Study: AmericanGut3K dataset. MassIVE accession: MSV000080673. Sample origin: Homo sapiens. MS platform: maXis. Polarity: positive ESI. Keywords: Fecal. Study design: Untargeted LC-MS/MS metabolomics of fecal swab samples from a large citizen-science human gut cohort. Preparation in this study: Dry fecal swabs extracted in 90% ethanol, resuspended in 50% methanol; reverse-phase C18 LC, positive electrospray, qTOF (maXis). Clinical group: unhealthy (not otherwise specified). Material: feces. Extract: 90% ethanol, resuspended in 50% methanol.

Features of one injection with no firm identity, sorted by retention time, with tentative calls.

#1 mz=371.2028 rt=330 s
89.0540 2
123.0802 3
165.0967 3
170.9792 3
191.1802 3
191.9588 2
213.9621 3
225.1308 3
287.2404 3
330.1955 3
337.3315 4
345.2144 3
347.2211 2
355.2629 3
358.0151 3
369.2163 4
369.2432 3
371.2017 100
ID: Tentative composition C17H32NaO7+. This ion alone may not settle the call.

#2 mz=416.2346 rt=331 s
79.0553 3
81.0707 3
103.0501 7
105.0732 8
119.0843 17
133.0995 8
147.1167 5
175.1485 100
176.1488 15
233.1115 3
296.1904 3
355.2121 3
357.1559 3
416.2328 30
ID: Tentatively Cc1cc(C(C)(C)C)cc(C)c1CN1CCN(c2ccc(S(N)(=O)=O)cc2)CC1 (C23H33N3O2S, [M+H]+). Confidence 0.50.
Chance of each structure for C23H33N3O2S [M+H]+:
- Cc1cc(C(C)(C)C)cc(C)c1CN1CCN(c2ccc(S(N)(=O)=O)cc2)CC1 0.50
- other 0.50
Peak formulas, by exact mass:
- 103.0501: C3H7N2O2+
- 105.0732: C5H13S+
- 119.0843: C9H11+
- 147.1167: C11H15+
- 175.1485: C13H19+
- 416.2328: C23H34N3O2S+ precursor

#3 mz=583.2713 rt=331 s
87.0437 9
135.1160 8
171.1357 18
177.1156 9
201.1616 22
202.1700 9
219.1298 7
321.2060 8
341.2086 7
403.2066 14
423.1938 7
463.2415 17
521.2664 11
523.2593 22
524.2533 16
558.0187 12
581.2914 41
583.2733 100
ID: Tentative composition C27H44NaO12+. A better scan would help confirm this.

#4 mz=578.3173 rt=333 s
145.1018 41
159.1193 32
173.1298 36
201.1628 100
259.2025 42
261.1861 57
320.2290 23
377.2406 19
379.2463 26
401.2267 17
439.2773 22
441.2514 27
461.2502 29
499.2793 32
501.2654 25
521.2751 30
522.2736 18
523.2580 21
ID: Tentative composition C27H48NO12+. Confidence 0.60.
Peak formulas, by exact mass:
- 145.1018: C11H13+
- 201.1628: C15H21+
- 261.1861: C17H25O2+
- 379.2463: C22H35O5+
- 441.2514: C26H35NO5+•
- 461.2502: C26H37O7+
- 499.2793: C25H41NO9+•
- 501.2654: C25H41O10+ loss of C2H7NO2
- 523.2580: C23H41NO12+•

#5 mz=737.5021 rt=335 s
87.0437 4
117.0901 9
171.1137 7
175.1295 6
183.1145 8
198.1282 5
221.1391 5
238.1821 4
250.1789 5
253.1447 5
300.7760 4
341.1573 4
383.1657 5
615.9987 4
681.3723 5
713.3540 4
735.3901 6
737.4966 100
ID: The ion is C36H74NaO13+. This ion alone may not settle the call.

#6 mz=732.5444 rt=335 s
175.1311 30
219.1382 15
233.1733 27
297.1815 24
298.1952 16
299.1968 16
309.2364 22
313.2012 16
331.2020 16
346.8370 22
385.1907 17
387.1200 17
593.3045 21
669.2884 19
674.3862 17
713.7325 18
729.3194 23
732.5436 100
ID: Tentative composition C36H78NO13+. A better scan would help confirm this.

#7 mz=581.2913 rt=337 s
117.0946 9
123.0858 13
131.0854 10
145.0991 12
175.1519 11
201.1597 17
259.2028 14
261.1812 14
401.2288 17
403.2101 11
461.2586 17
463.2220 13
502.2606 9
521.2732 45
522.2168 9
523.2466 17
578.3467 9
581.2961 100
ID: Tentative composition C30H45O11+. A better scan would help confirm this.

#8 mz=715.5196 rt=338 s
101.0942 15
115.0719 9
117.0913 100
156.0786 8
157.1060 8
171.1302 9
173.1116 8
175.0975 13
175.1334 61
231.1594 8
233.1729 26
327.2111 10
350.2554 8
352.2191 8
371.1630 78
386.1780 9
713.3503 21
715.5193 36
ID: Tentatively PPG (12), CC(O)COC(C)COC(C)COC(C)COC(C)COC(C)COC(C)COC(C)COC(C)COC(C)COC(C)COC(C)CO or a related isomer (C36H74O13, [M+H]+). Confidence 0.58.
Chance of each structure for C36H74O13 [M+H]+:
- PPG (12), CC(O)COC(C)COC(C)COC(C)COC(C)COC(C)COC(C)COC(C)COC(C)COC(C)COC(C)COC(C)CO 0.43
- COCCOCCCOCCCOCCCOCCCOCCCOCCCOCCCOCCCOCCCOCCCOCCCO 0.11
- OCCCOCCCOCCCOCCCOCCCOCCCOCCCOCCCOCCCOCCCOCCCOCCCO 0.09
- COCCCOCCCOCC(CCOCCCOCCCO)(CCOCCCOCCCOCCCO)COCCCOCCCOC 0.04
- other 0.33
Peak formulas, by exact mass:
- 117.0913: C6H13O2+
- 175.1334: C9H19O3+
- 231.1594: C12H23O4+
- 233.1729: C12H25O4+
- 327.2111: C25H27+
- 715.5193: C36H75O13+ precursor

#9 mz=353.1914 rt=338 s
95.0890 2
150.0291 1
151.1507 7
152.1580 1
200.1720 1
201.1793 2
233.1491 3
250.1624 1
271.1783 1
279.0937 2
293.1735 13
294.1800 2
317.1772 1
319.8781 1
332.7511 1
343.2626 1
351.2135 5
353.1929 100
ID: Tentative composition C17H30NaO6+. A better scan would help confirm this.

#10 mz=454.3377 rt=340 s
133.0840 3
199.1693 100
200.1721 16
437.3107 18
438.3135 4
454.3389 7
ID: [M+NH4]+ of C22H44O8, probably CCCCCCCCCC(=O)OCCOCCOCCOCCOCCOCCO. Confidence 0.77.
Chance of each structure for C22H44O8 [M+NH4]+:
- CCCCCCCCCC(=O)OCCOCCOCCOCCOCCOCCO 0.77
- other 0.23
Peak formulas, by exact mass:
- 199.1693: C12H23O2+ from *CCOC(=O)CCCCCCCCC
- 437.3107: C22H45O8+ loss of NH3
- 454.3389: C22H48NO8+ precursor

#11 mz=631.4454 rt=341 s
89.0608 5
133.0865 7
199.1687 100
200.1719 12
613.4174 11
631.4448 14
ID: By mass alone: 133.0865 C6H13O3+. Formula candidates: C40H59N2O4+ (60% of fragment height); C34H63O10+ (55% of fragment height). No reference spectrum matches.

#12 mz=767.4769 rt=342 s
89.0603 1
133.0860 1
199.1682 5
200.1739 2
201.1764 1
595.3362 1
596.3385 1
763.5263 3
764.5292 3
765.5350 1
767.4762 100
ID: Tentatively CCCCCCCCCC(=O)OCCOCCOCCOCCOCCOCCOCCOCCOCCOCCOCCOCCOCCO (C36H72O15, [M+Na]+).

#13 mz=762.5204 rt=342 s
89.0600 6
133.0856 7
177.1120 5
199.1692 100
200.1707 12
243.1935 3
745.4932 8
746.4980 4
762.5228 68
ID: [M+NH4]+ of C36H72O15, probably CCCCCCCCCC(=O)OCCOCCOCCOCCOCCOCCOCCOCCOCCOCCOCCOCCOCCO. Confidence 0.72.
Chance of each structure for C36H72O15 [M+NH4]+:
- CCCCCCCCCC(=O)OCCOCCOCCOCCOCCOCCOCCOCCOCCOCCOCCOCCOCCO 0.72
- other 0.28
Peak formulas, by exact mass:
- 89.0600: C4H9O2+ from *CCOCCO
- 133.0856: C6H13O3+ from *CCOCCOCCO
- 177.1120: C8H17O4+ from *CCOCCOCCOCCO
- 199.1692: C12H23O2+ from *CCOC(=O)CCCCCCCCC
- 745.4932: C36H73O15+ loss of NH3
- 762.5228: C36H76NO15+ precursor

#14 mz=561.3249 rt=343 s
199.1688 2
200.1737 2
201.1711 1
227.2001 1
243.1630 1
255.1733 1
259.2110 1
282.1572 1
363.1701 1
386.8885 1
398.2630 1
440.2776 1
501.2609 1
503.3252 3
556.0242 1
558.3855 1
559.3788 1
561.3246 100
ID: The ion is C26H50NaO11+. A better scan would help confirm this.

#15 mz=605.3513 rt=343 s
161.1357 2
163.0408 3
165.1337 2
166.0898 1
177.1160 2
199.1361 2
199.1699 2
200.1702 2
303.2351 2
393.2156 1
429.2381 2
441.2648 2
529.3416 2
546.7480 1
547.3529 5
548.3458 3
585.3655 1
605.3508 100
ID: Tentative composition C28H54NaO12+. A better scan would help confirm this.
